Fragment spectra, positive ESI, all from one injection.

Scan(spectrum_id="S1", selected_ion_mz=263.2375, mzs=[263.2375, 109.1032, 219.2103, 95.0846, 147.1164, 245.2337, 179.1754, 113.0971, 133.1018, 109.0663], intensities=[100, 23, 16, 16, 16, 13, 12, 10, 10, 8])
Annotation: Composition C18H31O+; not identified further. Observed at 430 s.

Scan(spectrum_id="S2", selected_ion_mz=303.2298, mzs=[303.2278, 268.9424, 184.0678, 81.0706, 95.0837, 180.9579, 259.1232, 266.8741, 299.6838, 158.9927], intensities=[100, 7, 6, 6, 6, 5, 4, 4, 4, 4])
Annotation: Ion formula probably C18H32NaO2+. A better scan would help confirm this. Observed at 431 s.

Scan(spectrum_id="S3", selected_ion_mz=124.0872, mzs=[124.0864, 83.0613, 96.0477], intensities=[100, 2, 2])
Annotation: Composition C6H10N3+; not identified further. A better scan would help confirm this. Observed at 435 s.

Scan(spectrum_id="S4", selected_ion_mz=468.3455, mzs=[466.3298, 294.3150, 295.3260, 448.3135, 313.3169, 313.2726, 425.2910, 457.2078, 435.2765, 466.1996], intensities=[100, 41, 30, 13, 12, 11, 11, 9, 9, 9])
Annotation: Ion formula probably C23H51NO6P+. A better scan would help confirm this. Observed at 437 s.

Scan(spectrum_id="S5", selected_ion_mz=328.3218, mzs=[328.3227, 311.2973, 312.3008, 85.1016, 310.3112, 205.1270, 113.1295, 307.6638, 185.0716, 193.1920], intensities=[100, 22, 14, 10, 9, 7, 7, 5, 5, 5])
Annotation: Mass differences fit H2O to 310.3112. By mass alone: 85.1016 C6H13+. Observed at 438 s.

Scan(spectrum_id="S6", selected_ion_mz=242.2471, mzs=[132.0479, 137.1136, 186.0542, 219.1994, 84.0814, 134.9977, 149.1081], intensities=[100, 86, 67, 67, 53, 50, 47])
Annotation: Ion formula probably C15H32NO+. A better scan would help confirm this. Observed at 439 s.

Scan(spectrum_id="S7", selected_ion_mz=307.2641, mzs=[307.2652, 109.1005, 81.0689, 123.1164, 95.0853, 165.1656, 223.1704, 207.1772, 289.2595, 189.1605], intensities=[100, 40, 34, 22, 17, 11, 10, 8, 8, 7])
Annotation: Candidate ion formulas, none certain: C20H35O2+ 0.47. By mass alone: 123.1164 C9H15+, 109.1005 C8H13+, 95.0853 C7H11+, 81.0689 C6H9+. Observed at 442 s.

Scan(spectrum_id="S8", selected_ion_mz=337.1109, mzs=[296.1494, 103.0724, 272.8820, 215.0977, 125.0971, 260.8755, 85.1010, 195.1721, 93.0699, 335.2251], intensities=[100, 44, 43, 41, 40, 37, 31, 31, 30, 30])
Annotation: By mass alone: 93.0699 C7H9+, 85.1010 C6H13+. Observed at 447 s.

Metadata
Source: Homo sapiens
Instrument: impact
Study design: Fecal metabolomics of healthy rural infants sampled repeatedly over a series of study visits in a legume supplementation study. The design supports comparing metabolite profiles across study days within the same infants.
Clinical group: healthy
Material: feces
Method: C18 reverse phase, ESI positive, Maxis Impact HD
Extract: ethanol-water (9:1)
Time: day 18
Title: Malawi Legume Study
